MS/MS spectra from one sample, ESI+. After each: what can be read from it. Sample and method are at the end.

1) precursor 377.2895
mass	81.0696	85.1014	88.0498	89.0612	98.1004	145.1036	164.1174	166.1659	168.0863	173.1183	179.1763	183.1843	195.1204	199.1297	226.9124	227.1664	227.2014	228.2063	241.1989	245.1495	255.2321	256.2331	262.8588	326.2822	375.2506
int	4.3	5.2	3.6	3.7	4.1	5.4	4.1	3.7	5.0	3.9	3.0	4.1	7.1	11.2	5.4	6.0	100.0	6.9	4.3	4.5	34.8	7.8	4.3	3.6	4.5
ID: Tentatively 2-[2-[2-(2-hydroxyethoxy)ethoxy]ethoxy]ethyl dodecanoate, CCCCCCCCCCCC(=O)OCCOCCOCCOCCO or a related isomer (C20H40O6, [M+H]+). Confidence 0.51. RT = 7.1 min.
Peak formulas, by exact mass: m/z 81.0696 C6H9+; m/z 85.1014 C6H13+; m/z 227.2014 C14H27O2+ (C6H14O4 lost); m/z 255.2321 C16H31O2+ (C4H10O4 lost)
Structure candidates for C20H40O6 [M+H]+, most likely first: 2-[2-[2-(2-hydroxyethoxy)ethoxy]ethoxy]ethyl dodecanoate, CCCCCCCCCCCC(=O)OCCOCCOCCOCCO (0.51); CCCCCCOC(=O)CCC(CC)(CC)OCCOCCOCCO (0.05); not listed (0.44)

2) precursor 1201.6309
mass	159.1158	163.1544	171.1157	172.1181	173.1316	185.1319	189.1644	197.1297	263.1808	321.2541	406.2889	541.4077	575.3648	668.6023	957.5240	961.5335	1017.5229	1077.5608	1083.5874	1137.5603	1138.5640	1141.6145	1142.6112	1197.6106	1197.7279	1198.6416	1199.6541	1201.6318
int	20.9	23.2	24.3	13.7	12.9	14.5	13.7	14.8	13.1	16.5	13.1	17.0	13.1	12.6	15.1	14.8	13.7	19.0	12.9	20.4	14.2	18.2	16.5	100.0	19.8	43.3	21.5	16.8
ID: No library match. Formula: undetermined. By mass alone: 173.1316 C13H17+, 172.1181 C6H14N5O+, 163.1544 C6H19N4O+, 159.1158 C12H15+. RT = 7.2 min

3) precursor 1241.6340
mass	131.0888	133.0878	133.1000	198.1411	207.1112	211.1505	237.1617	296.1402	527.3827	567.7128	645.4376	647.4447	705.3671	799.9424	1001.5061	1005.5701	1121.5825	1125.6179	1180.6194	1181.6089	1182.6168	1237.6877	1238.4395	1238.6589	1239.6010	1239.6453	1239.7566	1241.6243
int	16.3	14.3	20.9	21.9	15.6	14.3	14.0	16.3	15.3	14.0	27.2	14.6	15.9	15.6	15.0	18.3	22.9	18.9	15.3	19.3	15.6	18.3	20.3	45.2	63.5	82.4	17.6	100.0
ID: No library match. Formula: undetermined. Mass differences fit C2H4O2 to 1181.6089. RT = 7.2 min

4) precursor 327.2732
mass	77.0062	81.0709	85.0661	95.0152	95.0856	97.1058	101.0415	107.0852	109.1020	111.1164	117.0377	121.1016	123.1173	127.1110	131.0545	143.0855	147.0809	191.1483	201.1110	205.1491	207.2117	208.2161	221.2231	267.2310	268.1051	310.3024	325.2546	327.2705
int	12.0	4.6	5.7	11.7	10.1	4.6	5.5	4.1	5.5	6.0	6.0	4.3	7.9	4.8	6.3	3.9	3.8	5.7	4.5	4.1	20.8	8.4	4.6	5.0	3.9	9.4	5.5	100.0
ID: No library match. Formula: undetermined. By mass alone: 123.1173 C9H15+, 121.1016 C9H13+, 111.1164 C8H15+, 107.0852 C8H11+, 95.0856 C7H11+. RT = 7.3 min

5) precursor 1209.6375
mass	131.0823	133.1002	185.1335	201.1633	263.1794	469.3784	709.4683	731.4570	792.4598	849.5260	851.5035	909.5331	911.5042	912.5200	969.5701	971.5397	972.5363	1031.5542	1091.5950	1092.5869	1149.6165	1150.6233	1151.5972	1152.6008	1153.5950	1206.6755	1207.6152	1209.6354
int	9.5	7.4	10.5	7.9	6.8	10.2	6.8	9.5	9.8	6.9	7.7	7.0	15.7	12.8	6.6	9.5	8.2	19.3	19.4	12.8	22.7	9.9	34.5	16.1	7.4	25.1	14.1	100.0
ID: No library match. Formula: undetermined. Mass differences fit C2H4O2 to 1149.6165. RT = 7.3 min

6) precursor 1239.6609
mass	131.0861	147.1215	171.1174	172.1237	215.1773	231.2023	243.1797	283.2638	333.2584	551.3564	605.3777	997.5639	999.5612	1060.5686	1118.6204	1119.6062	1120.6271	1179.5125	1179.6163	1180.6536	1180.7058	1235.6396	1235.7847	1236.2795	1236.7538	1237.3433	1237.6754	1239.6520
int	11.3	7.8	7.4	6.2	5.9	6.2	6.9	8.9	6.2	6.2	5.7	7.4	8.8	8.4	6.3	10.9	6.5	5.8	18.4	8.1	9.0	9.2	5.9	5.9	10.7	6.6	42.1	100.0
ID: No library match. Formula: undetermined. By mass alone: 171.1174 C13H15+, 131.0861 C10H11+. RT = 7.4 min

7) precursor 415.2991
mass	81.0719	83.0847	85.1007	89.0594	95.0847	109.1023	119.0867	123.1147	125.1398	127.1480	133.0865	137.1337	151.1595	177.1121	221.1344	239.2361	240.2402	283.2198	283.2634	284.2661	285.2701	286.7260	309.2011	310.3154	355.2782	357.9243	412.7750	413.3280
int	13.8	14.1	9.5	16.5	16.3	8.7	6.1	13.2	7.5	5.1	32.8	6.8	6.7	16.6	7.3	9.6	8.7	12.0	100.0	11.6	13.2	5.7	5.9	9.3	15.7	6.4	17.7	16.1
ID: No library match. Formula: undetermined. Mass differences fit C2H4O2 to 355.2782. By mass alone: 127.1480 C9H19+, 95.0847 C7H11+, 89.0594 C4H9O2+, 85.1007 C6H13+, 83.0847 C6H11+. Often a marker: 89.0594 (polyethylene glycol unit); isomers are possible. RT = 7.5 min

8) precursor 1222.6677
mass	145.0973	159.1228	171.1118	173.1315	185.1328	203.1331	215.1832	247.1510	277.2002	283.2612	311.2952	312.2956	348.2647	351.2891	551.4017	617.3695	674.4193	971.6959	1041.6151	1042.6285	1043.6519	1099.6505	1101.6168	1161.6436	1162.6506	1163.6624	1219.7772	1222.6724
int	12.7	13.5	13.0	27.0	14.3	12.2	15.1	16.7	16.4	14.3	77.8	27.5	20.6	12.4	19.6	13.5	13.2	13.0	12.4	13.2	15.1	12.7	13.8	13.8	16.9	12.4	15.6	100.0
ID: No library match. Formula: undetermined. By mass alone: 173.1315 C13H17+, 159.1228 C6H15N4O+. RT = 7.9 min

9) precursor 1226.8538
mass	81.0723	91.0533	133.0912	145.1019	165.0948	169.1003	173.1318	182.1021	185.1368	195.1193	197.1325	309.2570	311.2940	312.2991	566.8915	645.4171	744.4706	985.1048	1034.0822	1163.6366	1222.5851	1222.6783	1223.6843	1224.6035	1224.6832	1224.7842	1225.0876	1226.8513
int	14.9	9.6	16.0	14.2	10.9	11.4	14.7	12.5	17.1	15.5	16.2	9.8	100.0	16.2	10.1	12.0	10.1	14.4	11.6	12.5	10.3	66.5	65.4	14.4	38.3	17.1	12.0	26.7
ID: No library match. Formula: undetermined. By mass alone: 173.1318 C13H17+, 169.1003 C13H13+, 145.1019 C11H13+, 91.0533 C7H7+. RT = 7.9 min

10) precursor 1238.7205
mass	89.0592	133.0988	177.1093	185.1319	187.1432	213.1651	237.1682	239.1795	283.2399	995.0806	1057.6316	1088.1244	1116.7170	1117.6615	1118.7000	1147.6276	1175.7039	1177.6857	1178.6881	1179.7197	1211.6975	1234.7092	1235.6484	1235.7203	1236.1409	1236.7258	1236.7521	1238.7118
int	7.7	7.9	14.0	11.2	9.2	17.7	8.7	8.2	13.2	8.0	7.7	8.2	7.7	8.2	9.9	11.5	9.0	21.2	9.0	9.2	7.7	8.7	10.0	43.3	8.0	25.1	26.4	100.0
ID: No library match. Formula: undetermined. By mass alone: 89.0592 C4H9O2+. Often a marker: 89.0592 (polyethylene glycol unit); isomers are possible. RT = 8.3 min

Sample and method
Source: Homo sapiens
MS platform: maXis impact HD
This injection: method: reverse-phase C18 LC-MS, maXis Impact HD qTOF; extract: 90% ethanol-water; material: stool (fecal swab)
Data set: American Gut Phase 1 - Metabolomics
Tags: human, stool, fecal, metabolome
Repository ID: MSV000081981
